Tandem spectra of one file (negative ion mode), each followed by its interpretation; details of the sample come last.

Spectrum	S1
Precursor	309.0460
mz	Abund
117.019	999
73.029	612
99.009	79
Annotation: Likely formula C10H14O11 ([M-H]-, ion C10H13O11-). Energy setting: 27.5.
Peak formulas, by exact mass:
- 73.029 C3H5O2-
- 99.009 C4H3O3-
- 117.019 C4H5O4-

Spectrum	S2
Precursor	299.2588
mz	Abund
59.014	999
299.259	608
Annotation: Likely formula C18H36O3 ([M-H]-, ion C18H35O3-). Energy setting: 27.5.
Peak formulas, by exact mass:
- 59.014 C2H3O2-
- 299.259 C18H35O3- precursor

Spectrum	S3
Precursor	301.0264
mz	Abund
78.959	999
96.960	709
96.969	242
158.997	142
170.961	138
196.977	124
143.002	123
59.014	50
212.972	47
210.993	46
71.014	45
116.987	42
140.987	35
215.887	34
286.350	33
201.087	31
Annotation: Reads as inorganic or metal-containing ion. Energy setting: 27.5.

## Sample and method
Species named by the depositors: Nerium oleander
MS platform: Q Exactive
Project: Reference metabolome of Nerium oleander, several tissues, redundant spectra removed
